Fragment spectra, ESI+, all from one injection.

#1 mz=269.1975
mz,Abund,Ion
70.065,100,C4H8N+
71.069,4,
85.029,3,
95.049,2,
99.044,3,
109.065,3,
112.087,63,C5H10N3+
113.090,2,
123.081,4,C8H11O+
135.081,2,
137.060,18,C8H9O2+
144.081,3,
169.086,3,
179.071,3,
187.097,2,
233.118,2,
251.176,2,
269.198,22,C13H25N4O2+ (precursor)
What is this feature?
Tentative composition C13H25N4O2+. (p = 0.71). Elutes at 2.5 min.

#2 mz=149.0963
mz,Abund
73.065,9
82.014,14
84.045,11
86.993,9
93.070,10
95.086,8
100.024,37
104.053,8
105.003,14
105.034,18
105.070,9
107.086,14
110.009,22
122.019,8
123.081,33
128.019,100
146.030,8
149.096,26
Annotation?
Tentative composition C10H13O+. Much of the strong signal is not assigned to this ion. Elutes at 2.4 min.

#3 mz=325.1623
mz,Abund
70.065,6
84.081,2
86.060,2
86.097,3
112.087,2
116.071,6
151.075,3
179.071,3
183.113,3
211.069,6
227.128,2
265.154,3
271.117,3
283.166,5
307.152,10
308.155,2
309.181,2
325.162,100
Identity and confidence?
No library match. Tentative formulas, best first: C13H21N6O4+, score 0.69. The first would be C13H20N6O4 as [M+H]+. Assuming C13H21N6O4+: fragments: 307.152 C13H19N6O3+, 183.113 C9H15N2O2+, 151.075 C9H11O2+, 116.071 C5H10NO2+, 112.087 C5H10N3+, 86.097 C5H12N+, 86.060 C4H8NO+, 84.081 C5H10N+, 70.065 C4H8N+. Mass differences fit H2O to 307.152. Elutes at 2.3 min.

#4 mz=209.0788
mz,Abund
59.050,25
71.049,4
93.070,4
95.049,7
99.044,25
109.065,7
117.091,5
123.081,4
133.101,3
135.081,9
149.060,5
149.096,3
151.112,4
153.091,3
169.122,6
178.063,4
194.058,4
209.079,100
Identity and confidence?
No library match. Formula: undetermined. Fragments with one fitting formula: 153.091 C9H13O2+, 123.081 C8H11O+, 117.091 C6H13O2+, 109.065 C7H9O+, 99.044 C5H7O2+, 95.049 C6H7O+, 93.070 C7H9+, 71.049 C4H7O+, 59.050 C3H7O+. Elutes at 2.2 min.

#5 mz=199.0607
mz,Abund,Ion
71.049,6,C4H7O+
93.070,6,C7H9+
95.049,26,C6H7O+
95.086,9,
97.065,12,C6H9O+
99.081,7,C6H11O+ (loss of C3O4)
109.101,6,
123.044,15,C7H7O2+ (loss of C2H4O3)
123.081,7,
128.951,8,
137.096,8,
140.047,100,C7H8O3+•
141.050,9,
155.070,21,C8H11O3+ (loss of CO2)
155.107,4,
163.075,5,
181.086,8,
183.138,5,
Annotation?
[M+H]+ of C9H10O5; a weak lead is Syringic acid, COc1cc(C(=O)O)cc(OC)c1O or something close to it. Class: Benzene and substituted derivatives. (p = 0.51). Elutes at 2.3 min.
Candidates for C9H10O5 [M+H]+, with the chance of each: Syringic acid, COc1cc(C(=O)O)cc(OC)c1O, p=0.20; 3-Hydroxy-4,5-dimethoxybenzoic acid, COc1cc(C(=O)O)cc(O)c1OC, p=0.16; other, p=0.64

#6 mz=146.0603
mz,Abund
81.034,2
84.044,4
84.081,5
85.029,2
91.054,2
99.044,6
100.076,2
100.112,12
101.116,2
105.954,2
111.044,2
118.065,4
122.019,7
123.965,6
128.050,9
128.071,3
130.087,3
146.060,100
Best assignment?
Tentative composition C9H8NO+. Elutes at 2.4 min.

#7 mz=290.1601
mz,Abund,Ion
84.044,8,C4H6NO+
86.024,10,C3H4NO2+
97.065,4,C6H9O+
99.044,6,C5H7O2+
114.019,4,C4H4NO3+
130.050,100,C5H8NO3+
131.054,6,
132.029,16,C4H6NO4+
169.086,5,C9H13O3+
176.056,45,C6H10NO5+
195.102,5,C11H15O3+ (loss of C2H9NO3)
209.117,4,C12H17O3+ (loss of CH7NO3)
209.154,9,
227.128,6,C12H19O4+ (loss of CH5NO2)
237.112,9,C13H17O4+ (loss of 2 H2O + NH3)
244.155,4,C12H22NO4+ (loss of CH2O2)
255.122,7,C13H19O5+ (loss of H2O + NH3)
290.160,7,C13H24NO6+ (precursor)
Annotation?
Ion C13H24NO6+, likely [M+H]+ of C13H23NO6; structure open. Class: Carboxylic acids and derivatives. (p = 0.82). Elutes at 2.4 min.

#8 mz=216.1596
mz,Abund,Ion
93.070,11,C7H9+
97.065,8,C6H9O+
99.044,7,C5H7O2+
102.055,100,C4H8NO2+
107.086,7,C8H11+
111.081,29,C7H11O+
123.081,7,C8H11O+ (loss of C3H11NO2)
127.076,17,C7H11O2+ (loss of C4H11NO)
135.081,12,C9H11O+ (loss of C2H11NO2)
139.076,21,C8H11O2+ (loss of C3H11NO)
153.091,7,C9H13O2+ (loss of C2H9NO)
155.107,6,C9H15O2+ (loss of C2H7NO)
163.075,8,
181.086,33,
183.102,11,
198.149,16,C11H20NO2+ (loss of H2O)
199.097,15,
216.160,15,C11H22NO3+ (precursor)
Best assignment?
Ion C11H22NO3+, likely [M+H]+ of C11H21NO3; structure open. (p = 0.75). Elutes at 2.3 min.

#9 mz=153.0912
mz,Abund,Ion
67.055,14,C5H7+ (loss of C4H6O2)
72.937,39,
79.054,32,C6H7+ (loss of C3H6O2)
81.070,24,C6H9+ (loss of C3H4O2)
93.070,62,C7H9+ (loss of C2H4O2)
95.049,100,C6H7O+ (loss of C3H6O)
107.086,45,C8H11+ (loss of CH2O2)
109.065,18,C7H9O+ (loss of C2H4O)
109.101,16,C8H13+ (loss of CO2)
111.044,18,C6H7O2+ (loss of C3H6)
111.081,55,C7H11O+ (loss of C2H2O)
113.964,97,
125.096,27,C8H13O+ (loss of CO)
126.092,17,
130.017,31,
131.974,19,
135.081,27,C9H11O+ (loss of H2O)
153.091,25,C9H13O2+ (precursor)
Which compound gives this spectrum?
Ion C9H13O2+, likely [M+H]+ of C9H12O2; structure open. (p = 0.79). Elutes at 2.4 min.
Candidates for C9H12O2 [M+H]+, with the chance of each: 2-Propenyl 2,4-hexadienoate, C=CCOC(=O)C=CC=CC, p=0.08; 4-(5-methyl-2-furanyl)-2-butanone, CC(=O)CCc1ccc(C)o1, p=0.03; other, p=0.89

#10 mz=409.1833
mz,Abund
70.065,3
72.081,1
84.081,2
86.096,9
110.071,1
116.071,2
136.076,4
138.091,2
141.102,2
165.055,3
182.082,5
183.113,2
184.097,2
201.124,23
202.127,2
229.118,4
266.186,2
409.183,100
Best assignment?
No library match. Tentative formulas, best first: C17H25N6O6+, score 0.27. Fragments with one fitting formula: 141.102 C7H13N2O+, 138.091 C8H12NO+, 136.076 C8H10NO+, 116.071 C5H10NO2+, 110.071 C5H8N3+, 86.096 C5H12N+, 84.081 C5H10N+, 72.081 C4H10N+, 70.065 C4H8N+. Possible markers: 136.076 (tyrosine immonium). Elutes at 2.3 min.

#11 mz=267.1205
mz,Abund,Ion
81.070,4,C6H9+
95.086,4,C7H11+
99.044,4,C5H7O2+
119.086,4,C9H11+
122.071,7,
123.080,5,C8H11O+
151.112,4,C10H15O+
173.097,4,C12H13O+ (loss of H7NaO4)
203.118,4,
209.118,6,C12H17O3+ (loss of H3NaO2)
215.143,4,
219.113,4,
231.113,4,
231.138,4,
233.153,6,
249.149,4,
251.164,4,
267.120,100,C12H20NaO5+ (precursor)
Identity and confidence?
Ion C12H20NaO5+, likely [M+Na]+ of C12H20O5; structure open. This scan alone may not settle the call. (p = 0.81). Elutes at 2.3 min.

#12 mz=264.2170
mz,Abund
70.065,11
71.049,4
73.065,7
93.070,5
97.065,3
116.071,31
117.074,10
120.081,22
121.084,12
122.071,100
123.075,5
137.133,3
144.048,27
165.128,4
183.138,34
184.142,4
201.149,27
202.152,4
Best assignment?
Tentative composition C13H30NO4+. This scan alone may not settle the call. Elutes at 2.3 min.

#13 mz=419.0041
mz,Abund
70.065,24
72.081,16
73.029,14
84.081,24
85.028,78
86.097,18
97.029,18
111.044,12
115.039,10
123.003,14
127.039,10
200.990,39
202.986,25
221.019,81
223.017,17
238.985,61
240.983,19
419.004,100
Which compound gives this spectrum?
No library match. Formula: undetermined. Fragments with one fitting formula: 127.039 C6H7O3+, 115.039 C5H7O3+, 111.044 C6H7O2+, 97.029 C5H5O2+, 86.097 C5H12N+, 85.028 C4H5O2+, 84.081 C5H10N+, 73.029 C3H5O2+, 72.081 C4H10N+, 70.065 C4H8N+. Possible markers: 86.097 (leucine or isoleucine immonium), 84.081 (lysine or pipecolate immonium), 70.065 (proline immonium). Elutes at 2.4 min.

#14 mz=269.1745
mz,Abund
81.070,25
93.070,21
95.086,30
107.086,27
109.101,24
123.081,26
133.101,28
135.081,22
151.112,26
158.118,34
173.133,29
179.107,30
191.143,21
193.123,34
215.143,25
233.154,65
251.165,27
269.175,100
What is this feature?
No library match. Formula: undetermined. Mass differences fit H2O to 251.165, 2 H2O to 233.154, 3 H2O to 215.143. Fragments with one fitting formula: 151.112 C10H15O+, 135.081 C9H11O+, 133.101 C10H13+, 123.081 C8H11O+, 109.101 C8H13+, 107.086 C8H11+, 95.086 C7H11+, 93.070 C7H9+, 81.070 C6H9+. Elutes at 2.3 min.

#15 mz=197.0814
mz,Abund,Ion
55.018,3,
70.065,7,
73.029,31,C3H5O2+
95.049,4,
99.044,2,
112.087,3,
125.060,34,C7H9O2+ (loss of C3H4O2)
126.063,2,
137.060,3,
149.060,2,
151.039,100,C8H7O3+ (loss of C2H6O)
151.075,4,
152.042,9,
179.070,37,C10H11O3+ (loss of H2O)
180.074,4,
181.086,5,
182.058,3,
197.081,14,C10H13O4+ (precursor)
What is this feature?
Tentatively beta-Hydroxypropiovanillone, COc1cc(C(=O)CCO)ccc1O (C10H12O4, [M+H]+). Class: Organooxygen compounds. (p = 0.56). Elutes at 2.2 min.
Candidates for C10H12O4 [M+H]+, with the chance of each: beta-Hydroxypropiovanillone, COc1cc(C(=O)CCO)ccc1O, p=0.56; 3-hydroxy-1-(3-hydroxy-4-methoxyphenyl)propan-1-one, COc1ccc(C(=O)CCO)cc1O, p=0.03; other, p=0.41

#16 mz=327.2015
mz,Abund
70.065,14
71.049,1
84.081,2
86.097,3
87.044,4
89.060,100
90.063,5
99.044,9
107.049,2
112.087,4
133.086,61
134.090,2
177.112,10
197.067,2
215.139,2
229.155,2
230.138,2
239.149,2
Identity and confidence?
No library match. Formula: undetermined. Fragments with one fitting formula: 133.086 C6H13O3+, 99.044 C5H7O2+, 89.060 C4H9O2+, 70.065 C4H8N+. Possible markers: 133.086 (polyethylene glycol unit), 89.060 (polyethylene glycol unit). Elutes at 2.2 min.

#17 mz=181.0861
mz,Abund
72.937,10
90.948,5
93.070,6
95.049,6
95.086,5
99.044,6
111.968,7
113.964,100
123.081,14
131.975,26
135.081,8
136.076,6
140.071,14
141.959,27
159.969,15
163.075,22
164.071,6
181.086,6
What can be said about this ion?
Composition C10H13O3+; not identified further. This scan alone may not settle the call. Much of the strong signal is not assigned to this ion. Elutes at 2.2 min.

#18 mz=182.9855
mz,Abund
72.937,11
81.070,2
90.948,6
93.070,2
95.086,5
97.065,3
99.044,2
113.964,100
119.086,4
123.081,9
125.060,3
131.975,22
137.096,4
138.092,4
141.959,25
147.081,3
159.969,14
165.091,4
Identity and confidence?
Reads as inorganic or metal-containing ion. (p = 0.80). Elutes at 2.4 min.

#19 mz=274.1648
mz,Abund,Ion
82.065,23,C5H8N+
84.081,30,C5H10N+
99.044,24,C5H7O2+
114.055,29,C5H8NO2+
128.071,97,C6H10NO2+
142.050,26,C6H8NO3+
146.082,19,C6H12NO3+
160.060,28,C6H10NO4+
174.076,100,C7H12NO4+
181.086,37,C10H13O3+ (loss of C3H11NO2)
205.123,32,
223.097,28,
223.133,44,
228.159,41,C12H22NO3+ (loss of CH2O2)
239.128,21,C13H19O4+ (loss of H2O + NH3)
241.107,23,
241.143,43,
274.166,21,C13H24NO5+ (precursor)
Identity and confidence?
Ion C13H24NO5+, likely [M+H]+ of C13H23NO5; structure open. This scan alone may not settle the call. (p = 0.76). Elutes at 2.5 min.
Candidates for C13H23NO5 [M+H]+, with the chance of each: CC(C)(C)OC(=O)N1CCCC(C(=O)OCCO)C1 (in silico), p=0.11; other, p=0.89

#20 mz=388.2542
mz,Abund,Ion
70.065,1,
73.065,1,
87.044,4,C4H7O2+
89.060,100,C4H9O2+
90.063,5,
95.086,1,
131.071,1,
133.086,54,C6H13O3+
134.089,4,
177.112,12,C8H17O4+
178.116,1,
221.138,1,
283.175,2,
327.201,2,
371.228,14,C16H35O9+ (loss of NH3)
372.231,3,
Which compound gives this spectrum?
Likely Octaethylene glycol, OCCOCCOCCOCCOCCOCCOCCOCCO (C16H34O9, [M+NH4]+). Class: Organooxygen compounds. (p = 0.90). Elutes at 2.4 min.
Candidates for C16H34O9 [M+NH4]+, with the chance of each: Octaethylene glycol, OCCOCCOCCOCCOCCOCCOCCOCCO, p=0.90; other, p=0.10

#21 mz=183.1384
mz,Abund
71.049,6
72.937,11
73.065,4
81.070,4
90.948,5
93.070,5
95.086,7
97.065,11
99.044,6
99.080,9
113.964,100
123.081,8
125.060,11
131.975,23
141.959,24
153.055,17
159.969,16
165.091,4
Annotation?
Composition C11H19O2+; not identified further. This scan alone may not settle the call. Much of the strong signal is not assigned to this ion. Elutes at 2.3 min.

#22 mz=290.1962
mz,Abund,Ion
84.045,10,C4H6NO+
84.081,4,
86.024,9,C3H4NO2+
93.070,3,
99.044,4,C5H7O2+
114.019,3,
125.096,3,
130.050,100,C5H8NO3+
131.054,5,
132.029,20,C4H6NO4+
158.045,3,
176.056,40,C6H10NO5+
209.154,4,
227.128,4,C12H19O4+ (loss of C2H9NO)
237.113,6,
244.155,4,
255.123,3,
290.197,3,C14H28NO5+ (precursor)
What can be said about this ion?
Tentative composition C14H28NO5+. (p = 0.56). Elutes at 2.4 min.

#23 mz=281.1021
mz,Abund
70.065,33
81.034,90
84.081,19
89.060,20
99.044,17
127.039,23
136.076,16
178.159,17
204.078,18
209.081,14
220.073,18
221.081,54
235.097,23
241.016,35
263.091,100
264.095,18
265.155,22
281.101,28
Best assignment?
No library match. Formula: undetermined. Mass differences fit H2O to 263.091, CH2O2 to 235.097, C2H4O2 to 221.081. Fragments with one fitting formula: 136.076 C8H10NO+, 127.039 C6H7O3+, 99.044 C5H7O2+, 89.060 C4H9O2+, 84.081 C5H10N+, 81.034 C5H5O+, 70.065 C4H8N+. Possible markers: 136.076 (tyrosine immonium), 89.060 (polyethylene glycol unit), 84.081 (lysine or pipecolate immonium). Elutes at 2.2 min.

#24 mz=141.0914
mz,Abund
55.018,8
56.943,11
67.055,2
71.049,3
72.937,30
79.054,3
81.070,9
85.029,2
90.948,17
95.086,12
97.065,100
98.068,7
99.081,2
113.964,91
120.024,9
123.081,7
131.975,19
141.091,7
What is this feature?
Composition C8H13O2+; not identified further. Much of the strong signal is not assigned to this ion. Elutes at 2.2 min.

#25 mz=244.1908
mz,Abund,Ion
86.060,30,C4H8NO+
86.097,100,C5H12N+
93.070,8,C7H9+
95.049,30,C6H7O+
99.044,39,C5H7O2+
109.065,19,C7H9O+
132.029,8,
133.102,9,C10H13+
135.081,22,
143.107,18,C8H15O2+
151.112,12,C10H15O+ (loss of C3H11NO2)
153.091,33,
169.123,20,C10H17O2+ (loss of C3H9NO)
175.112,8,
193.123,20,
209.118,7,
211.133,24,
244.191,20,C13H26NO3+ (precursor)
What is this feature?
Ion C13H26NO3+, likely [M+H]+ of C13H25NO3; structure open. (p = 0.86). Elutes at 2.2 min.
